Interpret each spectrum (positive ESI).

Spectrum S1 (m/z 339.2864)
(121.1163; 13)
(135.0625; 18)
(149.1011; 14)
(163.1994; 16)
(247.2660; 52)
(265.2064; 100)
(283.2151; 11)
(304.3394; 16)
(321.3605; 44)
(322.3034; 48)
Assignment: Best ion formula, uncertain: C21H39O3+. This scan alone may not settle the call. Much of the strong signal is not assigned to this ion. RT 5293 s.

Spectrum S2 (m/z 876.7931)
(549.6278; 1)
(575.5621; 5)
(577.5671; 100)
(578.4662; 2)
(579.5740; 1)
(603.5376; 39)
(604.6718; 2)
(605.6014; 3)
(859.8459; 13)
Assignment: Best ion formula, uncertain: C55H106NO6+. RT 5360 s.

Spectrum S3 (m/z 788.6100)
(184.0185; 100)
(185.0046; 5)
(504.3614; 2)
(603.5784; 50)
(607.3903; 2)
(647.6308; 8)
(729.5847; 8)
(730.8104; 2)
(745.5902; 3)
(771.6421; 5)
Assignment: Best ion formula, uncertain: C44H87NO8P+. This scan alone may not settle the call. Much of the strong signal is not assigned to this ion. RT 5346 s.

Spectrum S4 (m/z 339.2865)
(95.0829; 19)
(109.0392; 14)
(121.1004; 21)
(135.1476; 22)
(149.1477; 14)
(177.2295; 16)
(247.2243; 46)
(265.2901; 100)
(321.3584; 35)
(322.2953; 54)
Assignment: Best ion formula, uncertain: C21H39O3+. This scan alone may not settle the call. RT 5358 s.

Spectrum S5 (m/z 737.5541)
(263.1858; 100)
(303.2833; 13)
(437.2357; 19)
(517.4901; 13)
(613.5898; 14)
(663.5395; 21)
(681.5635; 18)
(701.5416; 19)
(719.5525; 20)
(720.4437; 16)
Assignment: Best ion formula, uncertain: C42H78N2O6P+. RT 5332 s.

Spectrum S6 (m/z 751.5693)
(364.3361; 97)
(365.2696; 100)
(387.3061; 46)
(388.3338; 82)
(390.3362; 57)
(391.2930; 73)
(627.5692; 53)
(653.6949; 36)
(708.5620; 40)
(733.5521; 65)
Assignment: Best ion formula, uncertain: C43H80N2O6P+. RT 5392 s.

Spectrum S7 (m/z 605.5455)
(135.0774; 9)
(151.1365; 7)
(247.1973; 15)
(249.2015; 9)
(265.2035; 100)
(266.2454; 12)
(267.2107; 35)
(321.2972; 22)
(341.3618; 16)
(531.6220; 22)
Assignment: Best ion formula, uncertain: C39H73O4+. This scan alone may not settle the call. RT 5377 s.

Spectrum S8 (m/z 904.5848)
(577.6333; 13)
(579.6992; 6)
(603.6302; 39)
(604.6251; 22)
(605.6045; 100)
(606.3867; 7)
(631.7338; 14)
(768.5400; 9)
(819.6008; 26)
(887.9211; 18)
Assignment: Best ion formula, uncertain: C47H87NO13P+. RT 5387 s.

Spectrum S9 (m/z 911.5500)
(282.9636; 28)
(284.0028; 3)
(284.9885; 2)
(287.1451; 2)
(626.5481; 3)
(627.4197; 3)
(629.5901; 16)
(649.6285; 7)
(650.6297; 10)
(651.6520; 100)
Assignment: Best ion formula, uncertain: C49H82O13P+. What was isolated is the M+2 isotope of that ion. RT 5383 s.

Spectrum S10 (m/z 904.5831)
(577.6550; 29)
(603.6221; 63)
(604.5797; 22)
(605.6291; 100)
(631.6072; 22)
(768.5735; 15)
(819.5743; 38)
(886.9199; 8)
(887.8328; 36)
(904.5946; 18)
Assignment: Best ion formula, uncertain: C47H87NO13P+. This scan alone may not settle the call. RT 5256 s.

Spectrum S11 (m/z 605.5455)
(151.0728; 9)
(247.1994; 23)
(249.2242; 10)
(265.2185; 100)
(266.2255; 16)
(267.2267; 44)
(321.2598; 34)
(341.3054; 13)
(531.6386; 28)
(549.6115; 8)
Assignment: The ion is C39H73O4+. This scan alone may not settle the call. RT 5312 s.

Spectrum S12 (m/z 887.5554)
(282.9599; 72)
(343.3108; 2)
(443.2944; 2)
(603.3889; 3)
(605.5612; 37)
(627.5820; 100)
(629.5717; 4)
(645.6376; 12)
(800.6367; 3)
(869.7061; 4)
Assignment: A weak lead: PI 38:4, C47H83O13P, [M+H]+. This scan alone may not settle the call. RT 5357 s.

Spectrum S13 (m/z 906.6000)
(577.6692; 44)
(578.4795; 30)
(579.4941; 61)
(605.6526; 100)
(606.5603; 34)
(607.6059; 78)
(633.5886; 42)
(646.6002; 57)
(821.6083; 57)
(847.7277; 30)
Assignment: Best ion formula, uncertain: C47H89NO13P+. RT 5316 s.
Fragment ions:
633.5886 C38H82O4P+
605.6526 C42H85O+
579.4941 C36H67O5+
578.4795 C36H67O3P+•

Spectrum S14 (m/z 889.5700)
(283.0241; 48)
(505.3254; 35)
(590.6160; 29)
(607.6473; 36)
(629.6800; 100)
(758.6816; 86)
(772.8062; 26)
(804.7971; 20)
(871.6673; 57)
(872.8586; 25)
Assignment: Best ion formula, uncertain: C47H86O13P+. Another ion of the same compound would help confirm this. Much of the strong signal is not assigned to this ion. RT 5283 s.

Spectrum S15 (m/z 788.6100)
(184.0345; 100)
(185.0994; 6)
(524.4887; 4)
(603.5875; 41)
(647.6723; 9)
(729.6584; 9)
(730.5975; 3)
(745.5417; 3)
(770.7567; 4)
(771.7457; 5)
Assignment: Best ion formula, uncertain: C44H87NO8P+. This scan alone may not settle the call. RT 5281 s.
Fragment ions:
184.0345 C8H8O5+•

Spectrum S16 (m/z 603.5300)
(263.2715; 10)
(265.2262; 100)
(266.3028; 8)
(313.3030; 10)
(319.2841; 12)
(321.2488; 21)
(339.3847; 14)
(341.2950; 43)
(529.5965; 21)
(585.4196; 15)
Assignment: Best ion formula, uncertain: C39H71O4+. Much of the strong signal is not assigned to this ion. RT 5364 s.

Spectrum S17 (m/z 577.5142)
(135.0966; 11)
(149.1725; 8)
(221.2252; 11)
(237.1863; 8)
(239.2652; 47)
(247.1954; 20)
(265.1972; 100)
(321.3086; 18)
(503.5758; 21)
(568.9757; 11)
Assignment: The ion is C37H69O4+. This scan alone may not settle the call. RT 5313 s.

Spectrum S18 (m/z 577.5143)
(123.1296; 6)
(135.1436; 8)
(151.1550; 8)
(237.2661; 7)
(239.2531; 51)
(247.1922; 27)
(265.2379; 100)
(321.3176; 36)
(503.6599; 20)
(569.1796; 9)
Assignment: The ion is C37H69O4+. This scan alone may not settle the call. RT 5378 s.

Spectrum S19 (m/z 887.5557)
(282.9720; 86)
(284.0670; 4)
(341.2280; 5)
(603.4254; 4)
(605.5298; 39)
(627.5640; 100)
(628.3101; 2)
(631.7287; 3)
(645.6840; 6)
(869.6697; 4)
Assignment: A weak lead: PI 38:4, C47H83O13P, [M+H]+. This scan alone may not settle the call. RT 5289 s.
Fragment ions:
627.5640 C42H75O3+
605.5298 C35H73O7+

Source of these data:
Sample origin: Homo sapiens
Mass spectrometer: LTQ Orbitrap Velos
Preparation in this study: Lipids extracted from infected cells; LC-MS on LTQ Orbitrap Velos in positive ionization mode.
Run details: strain: 2B4; dose: MOI 5; treatment: icSARS-CoV delta ORF6 mutant infection; method: lipidomics, positive ionization, LTQ Orbitrap Velos; material: cells; time: 60 h post-infection
Project: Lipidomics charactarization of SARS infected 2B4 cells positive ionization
